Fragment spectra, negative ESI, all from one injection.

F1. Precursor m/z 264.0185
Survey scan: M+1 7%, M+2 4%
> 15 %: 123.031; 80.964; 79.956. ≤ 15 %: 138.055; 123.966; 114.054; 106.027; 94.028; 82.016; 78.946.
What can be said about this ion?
Reads as inorganic or metal-containing ion. Confidence 0.80. Observed at 2.5 min. CE 60.

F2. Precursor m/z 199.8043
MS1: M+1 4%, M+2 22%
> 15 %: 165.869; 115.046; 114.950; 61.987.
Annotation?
Reads as inorganic or metal-containing ion. Confidence 0.65. Observed at 2.3 min. CE 60.

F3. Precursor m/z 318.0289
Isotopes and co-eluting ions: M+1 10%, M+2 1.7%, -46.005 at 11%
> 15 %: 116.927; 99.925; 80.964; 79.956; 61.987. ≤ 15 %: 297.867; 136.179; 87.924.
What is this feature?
Reads as inorganic or metal-containing ion. Confidence 0.80. Observed at 2.7 min. CE 60.

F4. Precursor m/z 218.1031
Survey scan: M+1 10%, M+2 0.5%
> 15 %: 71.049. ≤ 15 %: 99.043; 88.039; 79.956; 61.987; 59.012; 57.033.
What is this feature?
[M-H]- of C9H17NO5; best candidate, uncertain: pantothenic acid, CC(C)(CO)C(O)C(=O)NCCC(=O)O. Observed at 2.8 min. CE 60.

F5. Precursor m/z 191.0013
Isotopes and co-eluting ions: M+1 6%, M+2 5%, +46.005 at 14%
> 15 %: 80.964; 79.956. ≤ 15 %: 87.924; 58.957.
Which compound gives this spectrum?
Reads as inorganic or metal-containing ion. Confidence 0.80. Observed at 2.5 min. CE 60.

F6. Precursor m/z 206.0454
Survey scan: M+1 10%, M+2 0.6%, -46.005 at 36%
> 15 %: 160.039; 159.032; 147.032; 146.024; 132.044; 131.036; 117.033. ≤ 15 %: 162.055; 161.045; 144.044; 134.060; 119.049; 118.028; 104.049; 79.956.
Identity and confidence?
Best ion formula, uncertain: C10H8NO4-. Observed at 2.8 min. CE 60.

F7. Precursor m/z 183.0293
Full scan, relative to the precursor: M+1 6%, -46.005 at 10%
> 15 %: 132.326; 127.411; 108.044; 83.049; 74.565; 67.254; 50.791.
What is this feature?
Best ion formula, uncertain: C8H7O5-. A better scan would help confirm this. Much of the strong signal is not assigned to this ion. Observed at 2.8 min. CE 60.

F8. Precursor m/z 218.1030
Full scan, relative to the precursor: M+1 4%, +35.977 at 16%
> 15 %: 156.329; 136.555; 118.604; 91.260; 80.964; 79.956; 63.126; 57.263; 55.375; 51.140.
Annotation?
Best ion formula, uncertain: C9H16NO5-. A better scan would help confirm this. Much of the strong signal is not assigned to this ion. Observed at 2.6 min. CE 60.

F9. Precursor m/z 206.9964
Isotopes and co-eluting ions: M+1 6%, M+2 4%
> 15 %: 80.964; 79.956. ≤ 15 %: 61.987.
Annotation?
Reads as inorganic or metal-containing ion. Confidence 0.80. Observed at 2.4 min. CE 60.

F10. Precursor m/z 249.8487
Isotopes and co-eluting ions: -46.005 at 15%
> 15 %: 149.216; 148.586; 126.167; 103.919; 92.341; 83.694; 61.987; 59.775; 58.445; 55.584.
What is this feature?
Reads as inorganic or metal-containing ion. A better scan would help confirm this. Confidence 0.78. Observed at 2.3 min. CE 60.

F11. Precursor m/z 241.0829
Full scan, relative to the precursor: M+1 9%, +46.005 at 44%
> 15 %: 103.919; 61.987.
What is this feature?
Reads as inorganic or metal-containing ion. Confidence 0.80. Observed at 2.6 min. CE 60.

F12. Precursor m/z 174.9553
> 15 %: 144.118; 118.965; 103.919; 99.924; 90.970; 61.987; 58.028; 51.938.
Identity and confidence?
Reads as inorganic or metal-containing ion. Confidence 0.80. Observed at 2.3 min. CE 60.

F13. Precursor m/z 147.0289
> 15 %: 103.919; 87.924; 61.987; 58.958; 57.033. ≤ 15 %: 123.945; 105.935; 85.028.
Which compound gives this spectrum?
Reads as inorganic or metal-containing ion. Confidence 0.80. The spectrum may be mixed. Observed at 2.3 min. CE 60.

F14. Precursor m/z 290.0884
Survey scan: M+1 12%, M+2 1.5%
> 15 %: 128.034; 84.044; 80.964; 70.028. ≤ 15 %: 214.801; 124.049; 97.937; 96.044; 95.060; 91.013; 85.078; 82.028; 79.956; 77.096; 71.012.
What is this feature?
Best ion formula, uncertain: C11H16NO8-. A better scan would help confirm this. Observed at 2.4 min. CE 60.

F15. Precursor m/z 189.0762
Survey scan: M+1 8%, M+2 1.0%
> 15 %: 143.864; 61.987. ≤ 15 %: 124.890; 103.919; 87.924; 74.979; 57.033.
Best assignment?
Reads as inorganic or metal-containing ion. Confidence 0.80. Observed at 2.8 min. CE 60.

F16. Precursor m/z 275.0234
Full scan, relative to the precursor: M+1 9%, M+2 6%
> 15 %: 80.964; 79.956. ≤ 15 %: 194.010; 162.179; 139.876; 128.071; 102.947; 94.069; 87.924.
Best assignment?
Best ion formula, uncertain: C10H11O7S-. Observed at 2.6 min. CE 60.

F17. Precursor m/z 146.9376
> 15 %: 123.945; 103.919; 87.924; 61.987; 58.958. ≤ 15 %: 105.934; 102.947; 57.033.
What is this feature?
Reads as inorganic or metal-containing ion. Confidence 0.80. The spectrum may be mixed. Observed at 2.3 min. CE 60.

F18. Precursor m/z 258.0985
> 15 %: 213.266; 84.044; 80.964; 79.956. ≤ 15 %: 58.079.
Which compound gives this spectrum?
Best ion formula, uncertain: C11H16NO6-. The spectrum may be mixed. Observed at 2.7 min. CE 60.

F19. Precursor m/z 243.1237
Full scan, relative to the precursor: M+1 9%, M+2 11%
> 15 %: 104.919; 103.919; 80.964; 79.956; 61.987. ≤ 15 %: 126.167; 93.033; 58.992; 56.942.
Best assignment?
Reads as inorganic or metal-containing ion. Confidence 0.80. Observed at 2.9 min. CE 60.

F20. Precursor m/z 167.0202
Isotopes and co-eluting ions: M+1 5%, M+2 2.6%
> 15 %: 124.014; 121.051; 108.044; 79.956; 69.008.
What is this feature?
Losses from the precursor: HNCO to 124.014. Formula: undetermined. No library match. Observed at 2.5 min. CE 60.

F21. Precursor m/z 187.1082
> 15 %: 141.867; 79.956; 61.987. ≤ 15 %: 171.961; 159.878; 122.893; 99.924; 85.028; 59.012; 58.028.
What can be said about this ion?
Reads as inorganic or metal-containing ion. Confidence 0.80. The spectrum may be mixed. Observed at 2.8 min. CE 60.

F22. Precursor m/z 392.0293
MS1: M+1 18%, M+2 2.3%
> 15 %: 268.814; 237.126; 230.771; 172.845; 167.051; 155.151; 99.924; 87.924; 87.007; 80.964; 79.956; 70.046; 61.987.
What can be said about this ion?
Reads as inorganic or metal-containing ion. Confidence 0.65. Observed at 2.5 min. CE 60.

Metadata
Species: Rattus norvegicus
MS platform: Thermo Q Exactive Orbitrap
Preparation in this study: Feces (100 mg) extracted with 75% methanol, sonicated, centrifuged and filtered; reversed-phase UPLC HSS T3 column, Thermo Q Exactive Orbitrap.
Health: healthy control
Treatment: normal saline (control)
Material: feces
Run details: sample source: normal saline; concentration: 0.90%
Study: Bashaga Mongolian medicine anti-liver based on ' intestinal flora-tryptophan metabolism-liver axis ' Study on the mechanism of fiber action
